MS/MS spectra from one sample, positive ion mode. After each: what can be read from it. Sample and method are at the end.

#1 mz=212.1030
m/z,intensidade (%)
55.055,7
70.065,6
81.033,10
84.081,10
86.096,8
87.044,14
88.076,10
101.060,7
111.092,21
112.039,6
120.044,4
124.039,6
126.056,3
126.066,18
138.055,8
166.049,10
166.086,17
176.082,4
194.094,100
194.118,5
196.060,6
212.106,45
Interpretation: Fragments: 166.049 C8H8NO3+, 126.066 C5H8N3O+, 111.092 C6H11N2+, 87.044 C4H7O2+, 84.081 C5H10N+, 81.033 C5H5O+. Tentative composition C9H14N3O3+. Retention 0.8 min.

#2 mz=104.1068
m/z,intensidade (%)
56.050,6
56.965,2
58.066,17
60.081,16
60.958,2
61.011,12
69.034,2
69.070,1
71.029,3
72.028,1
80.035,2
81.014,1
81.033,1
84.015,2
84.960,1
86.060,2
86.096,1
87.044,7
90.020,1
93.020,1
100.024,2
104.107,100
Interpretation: [M]+ of C5H14NO, probably Choline, C[N+](C)(C)CCO. Retention 0.3 min.
Structure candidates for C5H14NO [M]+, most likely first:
Choline, C[N+](C)(C)CCO, p=0.82
none of these, p=0.18

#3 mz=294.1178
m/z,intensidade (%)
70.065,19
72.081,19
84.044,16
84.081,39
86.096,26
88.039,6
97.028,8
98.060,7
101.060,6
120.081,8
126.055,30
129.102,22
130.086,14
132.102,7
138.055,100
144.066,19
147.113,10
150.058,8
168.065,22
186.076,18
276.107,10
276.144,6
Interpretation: [M+H]+ of C11H19NO8; best candidate, uncertain: N-Acetylmuramic Acid, CC(=O)NC1C(O)OC(CO)C(O)C1OC(C)C(=O)O. Retention 0.4 min.
Structure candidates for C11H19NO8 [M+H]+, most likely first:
N-Acetylmuramic Acid, CC(=O)NC1C(O)OC(CO)C(O)C1OC(C)C(=O)O, p=0.65
none of these, p=0.35

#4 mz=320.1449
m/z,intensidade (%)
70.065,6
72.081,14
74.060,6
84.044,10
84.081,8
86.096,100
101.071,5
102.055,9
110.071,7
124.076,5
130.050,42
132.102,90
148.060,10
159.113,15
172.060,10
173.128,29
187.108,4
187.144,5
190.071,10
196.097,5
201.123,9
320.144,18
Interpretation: Assigned ions: 132.102 C6H14NO2+, 86.096 C5H12N+. Tentative composition C12H22N3O7+. Retention 0.4 min.

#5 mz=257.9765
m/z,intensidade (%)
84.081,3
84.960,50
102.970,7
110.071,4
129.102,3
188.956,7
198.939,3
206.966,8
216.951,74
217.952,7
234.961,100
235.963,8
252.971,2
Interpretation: Likely inorganic or metal-containing ion. Retention 0.2 min.

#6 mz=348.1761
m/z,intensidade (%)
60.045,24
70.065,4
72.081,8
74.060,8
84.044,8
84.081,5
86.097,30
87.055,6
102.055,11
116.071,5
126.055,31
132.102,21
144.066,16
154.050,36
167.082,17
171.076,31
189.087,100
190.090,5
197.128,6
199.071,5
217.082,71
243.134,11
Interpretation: Tentatively Ser-Glu-Ile, CCC(C)C(NC(=O)C(CCC(=O)O)NC(=O)C(N)CO)C(=O)O or a related isomer (C14H25N3O7, [M+H]+). Retention 0.8 min.
Structure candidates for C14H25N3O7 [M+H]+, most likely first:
Ser-Glu-Leu, CC(C)CC(NC(=O)C(CCC(=O)O)NC(=O)C(N)CO)C(=O)O, p=0.24
Ser-Glu-Ile, CCC(C)C(NC(=O)C(CCC(=O)O)NC(=O)C(N)CO)C(=O)O, p=0.07
none of these, p=0.69

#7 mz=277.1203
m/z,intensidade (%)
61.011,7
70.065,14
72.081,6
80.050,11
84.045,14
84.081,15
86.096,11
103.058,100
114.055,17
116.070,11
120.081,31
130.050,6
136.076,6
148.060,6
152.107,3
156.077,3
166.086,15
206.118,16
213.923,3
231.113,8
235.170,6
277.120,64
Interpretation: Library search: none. Candidate ion formulas, none certain: C11H21N2O4S+, score 0.47. Fragments with one fitting formula: 120.081 C8H10N+, 114.055 C5H8NO2+, 84.081 C5H10N+, 84.045 C4H6NO+, 70.065 C4H8N+. Retention 0.9 min.

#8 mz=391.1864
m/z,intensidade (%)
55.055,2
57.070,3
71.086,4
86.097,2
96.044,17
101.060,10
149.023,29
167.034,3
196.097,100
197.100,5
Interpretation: Tentative composition C20H27N2O6+. Retention 0.4 min.

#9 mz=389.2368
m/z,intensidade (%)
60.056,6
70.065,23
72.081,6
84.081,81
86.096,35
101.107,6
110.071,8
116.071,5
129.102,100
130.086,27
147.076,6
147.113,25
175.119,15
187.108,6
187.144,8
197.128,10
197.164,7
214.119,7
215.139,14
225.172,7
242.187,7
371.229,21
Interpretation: Tentatively glutamylleucyllysine, CC(C)CC(NC(=O)C(N)CCC(=O)O)C(=O)NC(CCCCN)C(=O)O or a related isomer (C17H32N4O6, [M+H]+). Retention 0.3 min.
Structure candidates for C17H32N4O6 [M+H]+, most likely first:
glutamylleucyllysine, CC(C)CC(NC(=O)C(N)CCC(=O)O)C(=O)NC(CCCCN)C(=O)O, p=0.21
leucylglutamyllysine, CC(C)CC(N)C(=O)NC(CCC(=O)O)C(=O)NC(CCCCN)C(=O)O, p=0.09
glutamylisoleucyllysine, CCC(C)C(NC(=O)C(N)CCC(=O)O)C(=O)NC(CCCCN)C(=O)O, p=0.06
IEK, CCC(C)C(N)C(=O)NC(CCC(=O)O)C(=O)NC(CCCCN)C(=O)O, p=0.04
none of these, p=0.60

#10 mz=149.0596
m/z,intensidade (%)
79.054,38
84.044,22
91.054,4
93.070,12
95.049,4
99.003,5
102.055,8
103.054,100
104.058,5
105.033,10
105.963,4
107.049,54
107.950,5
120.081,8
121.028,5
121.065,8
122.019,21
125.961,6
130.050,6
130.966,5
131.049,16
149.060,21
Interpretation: Main product ions: 131.049 C9H7O+, 107.049 C7H7O+, 103.054 C8H7+, 79.054 C6H7+. Ion C9H9O2+, likely [M+H]+ of C9H8O2; structure open. Retention 0.5 min.

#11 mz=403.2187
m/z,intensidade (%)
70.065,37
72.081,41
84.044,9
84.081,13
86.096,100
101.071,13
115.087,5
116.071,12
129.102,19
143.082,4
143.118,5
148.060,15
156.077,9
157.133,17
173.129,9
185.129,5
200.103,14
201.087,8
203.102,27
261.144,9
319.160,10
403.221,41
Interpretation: Ion C17H31N4O7+, likely [M+H]+ of C17H30N4O7; structure open. Retention 0.6 min.

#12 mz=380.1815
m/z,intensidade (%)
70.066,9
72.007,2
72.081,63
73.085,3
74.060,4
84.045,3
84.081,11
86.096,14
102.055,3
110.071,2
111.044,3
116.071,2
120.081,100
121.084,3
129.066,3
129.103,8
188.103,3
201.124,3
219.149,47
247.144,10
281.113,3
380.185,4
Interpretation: Fragment formulas: 120.081 C8H10N+, 72.081 C4H10N+. Tentatively Val-Phe-Asp, CC(C)C(N)C(=O)NC(Cc1ccccc1)C(=O)NC(CC(=O)O)C(=O)O or a related isomer (C18H25N3O6, [M+H]+). Retention 1.1 min.
Structure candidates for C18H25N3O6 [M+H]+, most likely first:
Val-Phe-Asp, CC(C)C(N)C(=O)NC(Cc1ccccc1)C(=O)NC(CC(=O)O)C(=O)O, p=0.63
none of these, p=0.37

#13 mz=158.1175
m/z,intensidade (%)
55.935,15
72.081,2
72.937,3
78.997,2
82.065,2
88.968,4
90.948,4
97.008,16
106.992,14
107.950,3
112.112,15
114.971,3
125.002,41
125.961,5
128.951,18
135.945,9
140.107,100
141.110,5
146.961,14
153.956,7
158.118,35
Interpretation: The ion is C8H16NO2+. Retention 0.9 min.

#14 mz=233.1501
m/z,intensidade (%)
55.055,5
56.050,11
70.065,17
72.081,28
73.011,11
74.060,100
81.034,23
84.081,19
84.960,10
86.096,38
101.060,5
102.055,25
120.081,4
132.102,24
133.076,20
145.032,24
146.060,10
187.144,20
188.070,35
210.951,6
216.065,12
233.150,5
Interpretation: Ion C10H21N2O4+, likely [M+H]+ of C10H20N2O4; structure open. Retention 1.1 min.

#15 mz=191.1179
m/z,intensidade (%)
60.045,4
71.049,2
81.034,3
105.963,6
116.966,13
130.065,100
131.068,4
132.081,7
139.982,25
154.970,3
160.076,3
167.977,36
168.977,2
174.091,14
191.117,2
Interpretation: [M+H]+ of C11H14N2O; best candidate, uncertain: Tryptophanol, NC(CO)Cc1c[nH]c2ccccc12. Class: Indoles and derivatives. Retention 1.1 min.
Structure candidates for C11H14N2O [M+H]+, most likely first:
Tryptophanol, NC(CO)Cc1c[nH]c2ccccc12, p=0.69
none of these, p=0.31

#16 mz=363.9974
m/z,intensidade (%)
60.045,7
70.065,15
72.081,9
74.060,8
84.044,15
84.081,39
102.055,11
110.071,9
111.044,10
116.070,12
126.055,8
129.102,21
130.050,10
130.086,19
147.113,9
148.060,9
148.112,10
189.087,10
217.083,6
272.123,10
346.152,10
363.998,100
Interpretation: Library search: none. Formula: undetermined. Fragments with one fitting formula: 130.086 C6H12NO2+, 129.102 C6H13N2O+, 84.081 C5H10N+, 84.044 C4H6NO+, 70.065 C4H8N+. Retention 0.3 min.

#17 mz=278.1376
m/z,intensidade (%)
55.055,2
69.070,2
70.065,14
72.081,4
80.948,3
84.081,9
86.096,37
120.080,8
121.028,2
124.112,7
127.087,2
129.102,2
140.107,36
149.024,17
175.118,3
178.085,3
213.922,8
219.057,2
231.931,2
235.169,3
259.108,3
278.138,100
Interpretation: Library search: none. Candidate ion formulas, none certain: C15H20NO4+, score 0.34. Fragments with one fitting formula: 140.107 C8H14NO+, 120.080 C8H10N+, 86.096 C5H12N+, 84.081 C5H10N+, 70.065 C4H8N+. Retention 1.3 min.

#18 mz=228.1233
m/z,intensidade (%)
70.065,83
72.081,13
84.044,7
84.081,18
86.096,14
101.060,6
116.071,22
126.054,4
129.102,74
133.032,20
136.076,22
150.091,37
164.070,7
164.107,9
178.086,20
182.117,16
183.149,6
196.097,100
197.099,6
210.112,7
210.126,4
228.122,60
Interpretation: Assigned ions: 196.097 C10H14NO3+, 150.091 C9H12NO+, 70.065 C4H8N+. Ion C11H18NO4+, likely [M+H]+ of C11H17NO4; structure open. Retention 0.6 min.

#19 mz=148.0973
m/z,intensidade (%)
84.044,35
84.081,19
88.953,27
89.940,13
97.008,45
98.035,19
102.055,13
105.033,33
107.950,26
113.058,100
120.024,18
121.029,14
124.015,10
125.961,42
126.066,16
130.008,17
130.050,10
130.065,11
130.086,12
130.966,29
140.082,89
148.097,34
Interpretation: Tentative composition C6H14NO3+. Some main peaks are unassigned, so the spectrum may be mixed. Retention 0.9 min.

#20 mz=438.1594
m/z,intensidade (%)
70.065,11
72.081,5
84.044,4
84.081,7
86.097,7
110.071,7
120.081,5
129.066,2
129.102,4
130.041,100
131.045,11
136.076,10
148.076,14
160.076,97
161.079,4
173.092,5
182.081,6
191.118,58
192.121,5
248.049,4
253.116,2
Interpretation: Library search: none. Candidate ion formulas, none certain: C22H24N5O3S+, score 0.22. Fragments with one fitting formula: 136.076 C8H10NO+, 110.071 C5H8N3+, 86.097 C5H12N+, 84.081 C5H10N+, 70.065 C4H8N+. Retention 0.6 min.

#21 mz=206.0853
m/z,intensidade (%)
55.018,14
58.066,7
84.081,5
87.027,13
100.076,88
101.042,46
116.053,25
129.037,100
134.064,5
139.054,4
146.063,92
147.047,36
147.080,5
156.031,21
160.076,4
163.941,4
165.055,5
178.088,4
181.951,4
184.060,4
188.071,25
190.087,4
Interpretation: Ion C8H16NO3S+, likely [M+H]+ of C8H15NO3S; structure open. Retention 1.2 min.
Structure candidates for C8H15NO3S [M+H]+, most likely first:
3-[(2R)-2-acetamidopropyl]sulfanylpropanoic acid, CC(=O)NC(C)CSCCC(=O)O, p=0.12
3-(3-acetamidopropylsulfanyl)propanoic acid, CC(=O)NCCCSCCC(=O)O, p=0.08
none of these, p=0.80

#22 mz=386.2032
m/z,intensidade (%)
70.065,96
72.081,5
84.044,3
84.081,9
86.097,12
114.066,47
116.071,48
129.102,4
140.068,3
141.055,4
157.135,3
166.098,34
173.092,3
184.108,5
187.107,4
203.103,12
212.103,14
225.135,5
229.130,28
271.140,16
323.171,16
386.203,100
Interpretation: Tentative composition C16H28N5O6+. Class: Carboxylic acids and derivatives. Retention 0.8 min.

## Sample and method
Species: Homo sapiens
Mass spectrometer: Q Exactive
Sample metadata: material: stool; method: C18 RP UHPLC positive, Q Exactive; treatment: stored dry (no buffer)
Dataset: Neurogerm Core buffer-stored samples.
MassIVE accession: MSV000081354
